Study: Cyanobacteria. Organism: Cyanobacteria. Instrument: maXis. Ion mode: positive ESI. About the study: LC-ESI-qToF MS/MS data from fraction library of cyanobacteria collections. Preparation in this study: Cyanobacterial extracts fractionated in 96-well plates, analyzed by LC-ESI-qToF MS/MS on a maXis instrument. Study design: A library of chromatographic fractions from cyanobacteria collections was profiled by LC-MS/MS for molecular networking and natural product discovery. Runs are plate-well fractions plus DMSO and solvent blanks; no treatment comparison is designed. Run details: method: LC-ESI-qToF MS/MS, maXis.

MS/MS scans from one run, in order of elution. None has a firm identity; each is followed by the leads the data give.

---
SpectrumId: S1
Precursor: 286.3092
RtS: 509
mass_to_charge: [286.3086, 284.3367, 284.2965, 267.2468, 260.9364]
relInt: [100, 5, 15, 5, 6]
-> Tentative composition C18H40NO+.

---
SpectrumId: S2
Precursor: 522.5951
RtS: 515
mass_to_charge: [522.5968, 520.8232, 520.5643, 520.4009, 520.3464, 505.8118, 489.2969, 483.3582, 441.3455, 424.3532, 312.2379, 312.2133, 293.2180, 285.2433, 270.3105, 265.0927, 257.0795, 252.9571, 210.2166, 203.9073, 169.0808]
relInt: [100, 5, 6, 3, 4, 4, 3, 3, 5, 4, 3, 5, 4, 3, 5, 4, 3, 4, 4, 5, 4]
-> Tentative composition C36H76N+. A better scan would help confirm this.

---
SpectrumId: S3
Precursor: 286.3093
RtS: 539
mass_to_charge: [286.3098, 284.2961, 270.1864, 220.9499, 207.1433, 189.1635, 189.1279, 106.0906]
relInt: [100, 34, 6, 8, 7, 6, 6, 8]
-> The ion is C18H40NO+. A better scan would help confirm this.

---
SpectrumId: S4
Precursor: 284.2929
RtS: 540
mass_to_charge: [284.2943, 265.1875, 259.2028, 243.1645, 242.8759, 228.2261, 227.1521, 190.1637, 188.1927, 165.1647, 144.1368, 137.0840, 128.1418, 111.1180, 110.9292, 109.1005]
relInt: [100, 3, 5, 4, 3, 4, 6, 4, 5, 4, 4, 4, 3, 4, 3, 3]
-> Tentative composition C18H38NO+. A better scan would help confirm this.

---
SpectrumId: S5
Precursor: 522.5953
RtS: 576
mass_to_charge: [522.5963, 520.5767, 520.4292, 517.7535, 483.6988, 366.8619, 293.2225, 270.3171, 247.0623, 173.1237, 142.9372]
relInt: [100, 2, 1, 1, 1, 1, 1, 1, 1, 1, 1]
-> Tentative composition C36H76N+.

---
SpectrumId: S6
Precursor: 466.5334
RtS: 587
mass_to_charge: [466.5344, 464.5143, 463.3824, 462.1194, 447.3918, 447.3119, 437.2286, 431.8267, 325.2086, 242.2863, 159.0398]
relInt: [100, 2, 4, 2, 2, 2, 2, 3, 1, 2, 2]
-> Tentative composition C32H68N+. A better scan would help confirm this.

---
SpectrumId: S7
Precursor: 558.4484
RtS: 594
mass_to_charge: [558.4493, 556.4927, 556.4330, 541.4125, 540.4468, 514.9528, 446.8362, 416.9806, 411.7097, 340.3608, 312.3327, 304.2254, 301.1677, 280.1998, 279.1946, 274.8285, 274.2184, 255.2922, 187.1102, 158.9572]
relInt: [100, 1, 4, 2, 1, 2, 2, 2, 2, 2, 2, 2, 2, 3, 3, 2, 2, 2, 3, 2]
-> Tentative composition C33H61NNaO4+. This ion alone may not settle the call.

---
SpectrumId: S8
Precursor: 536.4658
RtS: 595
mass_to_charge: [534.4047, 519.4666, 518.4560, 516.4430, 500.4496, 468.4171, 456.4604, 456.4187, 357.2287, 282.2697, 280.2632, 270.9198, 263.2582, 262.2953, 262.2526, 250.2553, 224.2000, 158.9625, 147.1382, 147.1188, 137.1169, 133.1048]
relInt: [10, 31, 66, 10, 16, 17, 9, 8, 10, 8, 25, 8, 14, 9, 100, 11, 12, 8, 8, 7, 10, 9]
annotation: [null, null, "C33H60NO3+", null, "C33H58NO2+", "C32H54NO+", "C32H58N+", "C31H54NO+", null, null, "C18H34NO+", null, null, null, "C18H32N+", "C17H32N+", "C14H26NO+", null, "C8H19O2+", null, null, null]
-> A weak lead: Cer 33:3;O3, C33H61NO4, [M+H]+. Confidence 0.66.

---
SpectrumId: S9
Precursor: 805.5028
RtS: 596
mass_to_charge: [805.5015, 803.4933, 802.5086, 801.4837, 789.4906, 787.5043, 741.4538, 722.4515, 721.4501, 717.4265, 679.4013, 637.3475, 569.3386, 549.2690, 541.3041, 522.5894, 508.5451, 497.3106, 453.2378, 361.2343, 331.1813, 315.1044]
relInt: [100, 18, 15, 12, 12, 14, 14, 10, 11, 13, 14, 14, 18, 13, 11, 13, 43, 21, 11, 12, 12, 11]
annotation: ["precursor", null, null, null, null, "C43H72NaO11+", null, null, null, null, null, null, "C32H50NaO7+", "C27H42NaO10+", null, null, null, null, "C20H37O11+", null, null, null]
-> C43H74NaO12+; most likely C43H74O12 as [M+Na]+. No structure assigned. A better scan would help confirm this. Confidence 0.71.

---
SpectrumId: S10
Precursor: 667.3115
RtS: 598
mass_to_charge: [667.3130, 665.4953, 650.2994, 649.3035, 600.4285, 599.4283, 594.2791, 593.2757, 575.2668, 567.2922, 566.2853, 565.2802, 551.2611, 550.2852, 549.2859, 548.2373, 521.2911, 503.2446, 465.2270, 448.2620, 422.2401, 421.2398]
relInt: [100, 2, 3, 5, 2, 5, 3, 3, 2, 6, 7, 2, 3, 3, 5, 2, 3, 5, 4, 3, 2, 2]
annotation: ["precursor", null, null, "C38H41N4O6+", null, null, "C37H40NO6+", "C35H37N4O5+", "C35H35N4O4+", "C34H39N4O4+", null, "C34H37N4O4+", "C33H35N4O4+", null, null, null, null, null, null, null, null, null]
-> C38H43N4O7+; most likely C38H42N4O7 as [M+H]+. No structure assigned. Confidence 0.88.
Candidates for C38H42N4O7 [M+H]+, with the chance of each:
  44% C=Cc1c(C)c2cc3nc(c4c5nc(cc6[nH]c(cc1[nH]2)c(C)c6CC)C(C)=C5C(=O)OC4(O)C(=O)OCC)C(CCC(=O)OCC)C3C
  6% COC(=O)CCC1=C(C)C2=NC1=CC1=NC(=Cc3[nH]c(c(=C(C)O)c3C)=CC3=NC(=C2)C(CCC(=O)OC)=C3C)C(C)=C1CCC(=O)OC
  4% CCOC(=O)CC(O)=c1c(C)c2[nH]c1=CC1=NC(=CC3=NC(=CC4=NC(=C2)C(C)=C4CCC(=O)OC)C(CCC(=O)OC)=C3C)C(C)=C1C
  46% not listed

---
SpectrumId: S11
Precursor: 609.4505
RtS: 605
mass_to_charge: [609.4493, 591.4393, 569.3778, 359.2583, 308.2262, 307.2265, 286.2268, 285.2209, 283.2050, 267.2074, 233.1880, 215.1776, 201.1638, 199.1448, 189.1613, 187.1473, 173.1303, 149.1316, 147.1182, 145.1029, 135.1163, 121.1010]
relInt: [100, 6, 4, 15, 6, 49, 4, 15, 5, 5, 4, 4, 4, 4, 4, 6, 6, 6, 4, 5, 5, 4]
annotation: ["precursor", "C39H59O4+", null, "C23H35O3+", null, "C19H31O3+", null, "C20H29O+", "C20H27O+", "C20H27+", "C16H25O+", "C16H23+", "C15H21+", null, null, "C14H19+", "C13H17+", "C11H17+", "C11H15+", "C11H13+", "C10H15+", "C9H13+"]
-> Tentative composition C39H61O5+.

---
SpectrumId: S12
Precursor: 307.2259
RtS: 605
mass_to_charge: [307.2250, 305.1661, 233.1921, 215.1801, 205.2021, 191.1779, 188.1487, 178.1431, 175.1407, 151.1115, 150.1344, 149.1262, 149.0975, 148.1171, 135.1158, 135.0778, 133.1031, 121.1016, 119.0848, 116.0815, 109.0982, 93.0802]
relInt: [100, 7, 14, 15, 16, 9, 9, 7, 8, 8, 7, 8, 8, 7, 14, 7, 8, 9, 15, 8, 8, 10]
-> Tentative composition C19H31O3+.

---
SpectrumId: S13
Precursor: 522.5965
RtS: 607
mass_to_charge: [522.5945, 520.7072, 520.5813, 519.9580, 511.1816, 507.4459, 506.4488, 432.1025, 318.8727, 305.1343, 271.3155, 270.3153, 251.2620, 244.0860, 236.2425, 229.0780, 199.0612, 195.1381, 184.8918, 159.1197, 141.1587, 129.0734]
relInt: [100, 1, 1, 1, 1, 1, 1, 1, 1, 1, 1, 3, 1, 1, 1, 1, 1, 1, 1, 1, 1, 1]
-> Tentative composition C36H76N+.

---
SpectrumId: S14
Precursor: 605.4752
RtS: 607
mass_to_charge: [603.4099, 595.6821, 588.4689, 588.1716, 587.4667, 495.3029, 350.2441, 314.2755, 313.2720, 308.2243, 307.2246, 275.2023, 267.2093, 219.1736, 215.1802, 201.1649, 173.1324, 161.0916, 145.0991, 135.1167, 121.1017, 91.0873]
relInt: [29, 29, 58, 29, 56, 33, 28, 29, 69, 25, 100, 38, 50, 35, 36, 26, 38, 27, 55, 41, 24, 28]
annotation: [null, null, null, null, "C37H63O5+", null, null, null, "C19H37O3+", null, "C19H31O3+", "C18H27O2+", "C20H27+", "C15H23O+", "C16H23+", "C15H21+", "C13H17+", null, null, "C10H15+", "C9H13+", null]
-> Tentative composition C37H65O6+. Confidence 0.58.

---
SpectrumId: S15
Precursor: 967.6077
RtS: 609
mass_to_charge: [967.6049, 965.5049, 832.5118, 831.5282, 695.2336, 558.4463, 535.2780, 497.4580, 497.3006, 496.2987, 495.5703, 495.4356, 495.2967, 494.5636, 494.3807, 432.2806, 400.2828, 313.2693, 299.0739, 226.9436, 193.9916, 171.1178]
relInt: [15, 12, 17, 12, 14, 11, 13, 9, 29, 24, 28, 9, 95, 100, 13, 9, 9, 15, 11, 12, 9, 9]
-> Tentative composition C58H90NaO6P2+. This ion alone may not settle the call.
